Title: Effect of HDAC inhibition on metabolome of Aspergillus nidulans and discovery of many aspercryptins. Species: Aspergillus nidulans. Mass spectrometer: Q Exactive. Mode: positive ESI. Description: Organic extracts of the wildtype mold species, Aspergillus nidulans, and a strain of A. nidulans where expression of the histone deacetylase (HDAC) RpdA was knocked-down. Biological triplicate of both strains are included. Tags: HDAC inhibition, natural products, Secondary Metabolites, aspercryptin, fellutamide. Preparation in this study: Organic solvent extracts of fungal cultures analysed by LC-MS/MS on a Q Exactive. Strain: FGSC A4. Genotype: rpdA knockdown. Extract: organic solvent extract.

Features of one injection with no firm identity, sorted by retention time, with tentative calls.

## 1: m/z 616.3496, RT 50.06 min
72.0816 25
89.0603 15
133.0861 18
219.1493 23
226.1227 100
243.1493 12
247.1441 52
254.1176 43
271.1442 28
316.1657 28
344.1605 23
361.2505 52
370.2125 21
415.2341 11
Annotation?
Fragments with one fitting formula: 89.0603 C4H9O2+, 72.0816 C4H10N+.

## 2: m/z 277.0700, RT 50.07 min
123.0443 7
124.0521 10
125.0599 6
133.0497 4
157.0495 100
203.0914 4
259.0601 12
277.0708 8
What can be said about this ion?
Tentative composition C14H13O6+. (p = 0.53).
Assigned peaks: 123.0443 C7H7O2+; 124.0521 C7H8O2+•; 125.0599 C7H9O2+; 157.0495 C7H9O4+; 259.0601 C14H11O5+ loss of H2O; 277.0708 precursor

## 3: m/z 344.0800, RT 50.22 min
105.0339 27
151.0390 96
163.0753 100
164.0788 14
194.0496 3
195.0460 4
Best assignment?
Candidate ion formulas, none certain: C16H15N3O4P+ (score 0.10, explains 94%).

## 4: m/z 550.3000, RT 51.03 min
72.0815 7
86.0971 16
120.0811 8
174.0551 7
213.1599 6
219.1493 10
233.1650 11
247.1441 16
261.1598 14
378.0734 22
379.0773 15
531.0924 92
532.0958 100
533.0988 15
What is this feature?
Fragments with one fitting formula: 120.0811 C8H10N+, 86.0971 C5H12N+, 72.0815 C4H10N+.

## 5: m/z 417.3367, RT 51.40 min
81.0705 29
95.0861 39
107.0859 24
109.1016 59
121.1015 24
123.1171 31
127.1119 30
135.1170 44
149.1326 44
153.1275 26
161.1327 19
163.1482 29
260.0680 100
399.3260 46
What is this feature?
Composition C27H45O3+; not identified further. (p = 1.00).
Assigned peaks: 81.0705 C6H9+; 95.0861 C7H11+; 107.0859 C8H11+; 109.1016 C8H13+; 121.1015 C9H13+; 123.1171 C9H15+; 127.1119 C8H15O+; 135.1170 C10H15+; 149.1326 C11H17+; 153.1275 C10H17O+; 161.1327 C12H17+; 163.1482 C12H19+; 399.3260 C27H43O2+ loss of H2O

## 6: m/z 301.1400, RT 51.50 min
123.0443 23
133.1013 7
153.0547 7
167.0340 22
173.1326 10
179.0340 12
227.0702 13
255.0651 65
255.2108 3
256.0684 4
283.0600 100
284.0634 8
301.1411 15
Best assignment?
Tentative composition C13H21N2O6+. The call may need more than this one scan. Some main peaks are unassigned, so the spectrum may be mixed.

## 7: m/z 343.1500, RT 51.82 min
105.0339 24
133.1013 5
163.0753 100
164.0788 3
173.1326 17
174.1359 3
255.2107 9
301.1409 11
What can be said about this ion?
Losses from the precursor: C2H2O to 301.1409. Fragments with one fitting formula: 173.1326 C13H17+. Candidate ion formulas, none certain: C15H23N2O7+ (score 0.38, explains 76%).

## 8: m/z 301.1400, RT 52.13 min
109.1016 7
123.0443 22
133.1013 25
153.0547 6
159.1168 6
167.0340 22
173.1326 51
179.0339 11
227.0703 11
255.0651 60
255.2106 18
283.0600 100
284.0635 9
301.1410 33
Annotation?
Tentative composition C13H21N2O6+. The call may need more than this one scan. Some main peaks are unassigned, so the spectrum may be mixed.

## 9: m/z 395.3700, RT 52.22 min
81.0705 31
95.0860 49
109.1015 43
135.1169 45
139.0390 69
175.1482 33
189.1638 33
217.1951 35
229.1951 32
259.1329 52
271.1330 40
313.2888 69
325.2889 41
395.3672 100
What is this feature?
Composition C29H47+; not identified further. Class: Steroids and steroid derivatives. (p = 0.99).
Assigned peaks: 81.0705 C6H9+; 95.0860 C7H11+; 109.1015 C8H13+; 135.1169 C10H15+; 175.1482 C13H19+; 189.1638 C14H21+; 217.1951 C16H25+; 229.1951 C17H25+; 313.2888 C23H37+ loss of C6H10; 325.2889 C24H37+ loss of C5H10; 395.3672 precursor

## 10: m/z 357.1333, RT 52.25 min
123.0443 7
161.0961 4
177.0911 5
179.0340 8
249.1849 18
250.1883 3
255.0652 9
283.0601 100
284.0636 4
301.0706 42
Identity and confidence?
Ion C20H21O6+, likely [M+H]+ of C20H20O6; structure open. (p = 0.85).
Assigned peaks: 123.0443 C7H7O2+; 177.0911 C11H13O2+; 179.0340 C9H7O4+; 255.0652 C15H11O4+; 283.0601 C16H11O5+ loss of C4H10O; 301.0706 C16H13O6+ loss of C4H8

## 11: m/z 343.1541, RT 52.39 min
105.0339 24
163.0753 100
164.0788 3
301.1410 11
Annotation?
Tentatively Di(propylene glycol) dibenzoate, CC(COCC(C)OC(=O)c1ccccc1)OC(=O)c1ccccc1 (C20H22O5, [M+H]+). Class: Benzene and substituted derivatives. (p = 0.54).
Assigned peaks: 105.0339 C7H5O+; 163.0753 C10H11O2+
Possible structures for C20H22O5 [M+H]+ (probability): 0.54 Di(propylene glycol) dibenzoate, CC(COCC(C)OC(=O)c1ccccc1)OC(=O)c1ccccc1; 0.09 2-(2-benzoyloxypropoxy)propyl benzoate, CC(COC(=O)c1ccccc1)OCC(C)OC(=O)c1ccccc1; 0.08 3-(3-benzoyloxypropoxy)propyl benzoate, O=C(OCCCOCCCOC(=O)c1ccccc1)c1ccccc1; 0.08 2-(1-benzoyloxypropan-2-yloxy)propyl benzoate, CC(COC(=O)c1ccccc1)OC(C)COC(=O)c1ccccc1; 0.21 not listed

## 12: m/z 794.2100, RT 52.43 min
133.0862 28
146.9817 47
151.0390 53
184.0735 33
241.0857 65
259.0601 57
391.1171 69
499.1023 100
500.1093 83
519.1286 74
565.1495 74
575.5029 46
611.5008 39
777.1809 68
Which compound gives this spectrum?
No confident match or formula.

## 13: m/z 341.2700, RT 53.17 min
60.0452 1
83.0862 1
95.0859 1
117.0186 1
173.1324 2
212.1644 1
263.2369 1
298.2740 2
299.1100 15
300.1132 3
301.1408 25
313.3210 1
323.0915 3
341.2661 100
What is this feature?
Fragments with one fitting formula: 95.0859 C7H11+, 60.0452 C2H6NO+.

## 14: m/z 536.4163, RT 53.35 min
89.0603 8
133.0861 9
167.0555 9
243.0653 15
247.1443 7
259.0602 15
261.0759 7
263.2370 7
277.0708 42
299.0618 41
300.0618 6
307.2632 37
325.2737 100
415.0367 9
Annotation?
Composition C28H58NO8+; not identified further. A better scan would help confirm this. Some main peaks are unassigned, so the spectrum may be mixed.

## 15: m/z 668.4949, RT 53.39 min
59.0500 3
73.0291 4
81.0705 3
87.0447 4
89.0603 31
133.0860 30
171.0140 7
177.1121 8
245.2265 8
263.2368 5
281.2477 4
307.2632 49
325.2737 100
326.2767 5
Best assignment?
Ion C34H70NO11+, likely [M+NH4]+ of C34H66O11; structure open. (p = 0.89).
Assigned peaks: 89.0603 C4H9O2+; 133.0860 C6H13O3+; 171.0140 C3H7O8+; 177.1121 C8H17O4+; 245.2265 C18H29+; 263.2368 C18H31O+; 281.2477 C18H33O2+; 307.2632 C20H35O2+; 325.2737 C20H37O3+

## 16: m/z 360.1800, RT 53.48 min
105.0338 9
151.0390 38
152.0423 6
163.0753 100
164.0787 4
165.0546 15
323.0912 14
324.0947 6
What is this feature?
Tentative composition C20H26NO5+. (p = 0.81).
Assigned peaks: 105.0338 C7H5O+; 151.0390 C8H7O3+; 163.0753 C10H11O2+; 165.0546 C9H9O3+

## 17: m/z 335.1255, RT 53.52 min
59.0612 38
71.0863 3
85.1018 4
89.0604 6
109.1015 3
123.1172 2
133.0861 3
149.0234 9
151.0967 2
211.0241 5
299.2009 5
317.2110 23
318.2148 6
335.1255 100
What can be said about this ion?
Fragments with one fitting formula: 123.1172 C9H15+, 109.1015 C8H13+, 89.0604 C4H9O2+, 85.1018 C6H13+, 71.0863 C5H11+, 59.0612 C2H7N2+.

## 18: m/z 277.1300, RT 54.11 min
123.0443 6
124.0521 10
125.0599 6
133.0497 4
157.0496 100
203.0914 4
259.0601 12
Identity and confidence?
[M+H]+ of C12H20O7; a weak lead is Triethyl citrate, CCOC(=O)CC(O)(CC(=O)OCC)C(=O)OCC or something close to it. (p = 0.58).
Assigned peaks: 123.0443 C7H7O2+; 124.0521 C7H8O2+•; 125.0599 C7H9O2+; 157.0496 C7H9O4+

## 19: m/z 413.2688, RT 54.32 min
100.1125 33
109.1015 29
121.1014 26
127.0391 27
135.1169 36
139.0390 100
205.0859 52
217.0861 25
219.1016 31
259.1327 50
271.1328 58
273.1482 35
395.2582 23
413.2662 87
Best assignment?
Losses from the precursor: H2O to 395.2582. Fragments with one fitting formula: 135.1169 C10H15+, 121.1014 C9H13+, 109.1015 C8H13+, 100.1125 C6H14N+.

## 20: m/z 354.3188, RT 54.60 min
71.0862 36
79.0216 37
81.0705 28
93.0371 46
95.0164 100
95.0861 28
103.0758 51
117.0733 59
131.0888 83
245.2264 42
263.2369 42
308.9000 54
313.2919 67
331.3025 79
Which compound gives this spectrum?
Fragments with one fitting formula: 103.0758 C5H11O2+, 95.0861 C7H11+, 81.0705 C6H9+, 71.0862 C5H11+.

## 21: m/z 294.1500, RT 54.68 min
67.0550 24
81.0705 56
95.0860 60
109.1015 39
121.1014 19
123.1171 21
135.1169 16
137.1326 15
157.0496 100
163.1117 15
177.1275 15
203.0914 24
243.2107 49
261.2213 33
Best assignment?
Fragments with one fitting formula: 137.1326 C10H17+, 135.1169 C10H15+, 123.1171 C9H15+, 121.1014 C9H13+, 109.1015 C8H13+, 95.0860 C7H11+, 81.0705 C6H9+, 67.0550 C5H7+.

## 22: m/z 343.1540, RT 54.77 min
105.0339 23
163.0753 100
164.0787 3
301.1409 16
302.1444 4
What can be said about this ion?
Tentatively Di(propylene glycol) dibenzoate, CC(COCC(C)OC(=O)c1ccccc1)OC(=O)c1ccccc1 (C20H22O5, [M+H]+). Class: Benzene and substituted derivatives. (p = 0.54).
Assigned peaks: 105.0339 C7H5O+; 163.0753 C10H11O2+
Possible structures for C20H22O5 [M+H]+ (probability): 0.54 Di(propylene glycol) dibenzoate, CC(COCC(C)OC(=O)c1ccccc1)OC(=O)c1ccccc1; 0.09 2-(2-benzoyloxypropoxy)propyl benzoate, CC(COC(=O)c1ccccc1)OCC(C)OC(=O)c1ccccc1; 0.08 3-(3-benzoyloxypropoxy)propyl benzoate, O=C(OCCCOCCCOC(=O)c1ccccc1)c1ccccc1; 0.08 2-(1-benzoyloxypropan-2-yloxy)propyl benzoate, CC(COC(=O)c1ccccc1)OC(C)COC(=O)c1ccccc1; 0.21 not listed

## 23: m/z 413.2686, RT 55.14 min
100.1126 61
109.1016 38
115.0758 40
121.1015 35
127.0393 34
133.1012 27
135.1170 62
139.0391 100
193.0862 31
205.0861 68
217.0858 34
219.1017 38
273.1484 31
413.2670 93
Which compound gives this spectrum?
Fragments with one fitting formula: 135.1170 C10H15+, 133.1012 C10H13+, 121.1015 C9H13+, 115.0758 C6H11O2+, 109.1016 C8H13+, 100.1126 C6H14N+.

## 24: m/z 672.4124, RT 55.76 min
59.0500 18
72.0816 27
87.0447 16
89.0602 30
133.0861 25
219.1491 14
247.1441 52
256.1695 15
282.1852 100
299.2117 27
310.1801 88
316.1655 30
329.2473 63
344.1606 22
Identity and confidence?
Fragments with one fitting formula: 89.0602 C4H9O2+, 87.0447 C4H7O2+, 72.0816 C4H10N+, 59.0500 C3H7O+.

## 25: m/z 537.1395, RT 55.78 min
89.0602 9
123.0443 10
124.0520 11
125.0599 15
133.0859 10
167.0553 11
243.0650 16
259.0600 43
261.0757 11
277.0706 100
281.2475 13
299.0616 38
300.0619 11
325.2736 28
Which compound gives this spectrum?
Ion C28H25O11+, likely [M+H]+ of C28H24O11; structure open. Class: Benzene and substituted derivatives. (p = 0.86).
Assigned peaks: 89.0602 C4H9O2+; 123.0443 C7H7O2+; 124.0520 C7H8O2+•; 125.0599 C7H9O2+; 133.0859 C6H13O3+; 167.0553 C5H11O6+; 243.0650 C14H11O4+; 259.0600 C14H11O5+; 261.0757 C14H13O5+; 277.0706 C14H13O6+; 299.0616 C9H15O11+

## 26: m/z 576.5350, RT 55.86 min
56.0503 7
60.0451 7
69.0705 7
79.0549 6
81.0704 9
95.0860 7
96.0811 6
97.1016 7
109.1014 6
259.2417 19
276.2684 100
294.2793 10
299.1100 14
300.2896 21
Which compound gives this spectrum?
Ion C37H70NO3+, likely [M+H]+ of C37H69NO3; structure open. (p = 0.82).
Assigned peaks: 56.0503 C3H6N+; 60.0451 C2H6NO+; 69.0705 C5H9+; 79.0549 C6H7+; 81.0704 C6H9+; 95.0860 C7H11+; 96.0811 C6H10N+; 97.1016 C7H13+; 109.1014 C8H13+; 259.2417 C19H31+; 276.2684 C19H34N+; 294.2793 C19H36NO+; 300.2896 C18H38NO2+

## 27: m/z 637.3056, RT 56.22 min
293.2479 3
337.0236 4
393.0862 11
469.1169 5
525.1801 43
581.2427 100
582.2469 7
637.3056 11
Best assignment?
Losses from the precursor: C4H8 to 581.2427. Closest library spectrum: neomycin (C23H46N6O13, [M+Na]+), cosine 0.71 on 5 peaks; too weak to name it.

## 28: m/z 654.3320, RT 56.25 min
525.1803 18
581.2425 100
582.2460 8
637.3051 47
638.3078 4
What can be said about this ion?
Tentative composition C33H54NO8P2+. The call may need more than this one scan. (p = 0.60).
Assigned peaks: 525.1803 C25H35O8P2+; 581.2425 C29H43O8P2+ loss of C4H11N; 637.3051 C33H51O8P2+ loss of NH3
Possible structures for C33H50O8P2 [M+NH4]+ (probability): 0.30 CC(C)(C)c1ccc(OP2(=O)OCC3(CO2)COP(=O)(Oc2ccc(C(C)(C)C)cc2C(C)(C)C)OC3)c(C(C)(C)C)c1; 0.70 not listed

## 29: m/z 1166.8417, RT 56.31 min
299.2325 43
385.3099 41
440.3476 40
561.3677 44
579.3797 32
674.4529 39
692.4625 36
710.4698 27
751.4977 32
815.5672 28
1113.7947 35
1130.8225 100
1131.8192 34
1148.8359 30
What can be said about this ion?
Losses from the precursor: H2O to 1148.8359, 2 H2O to 1130.8225.
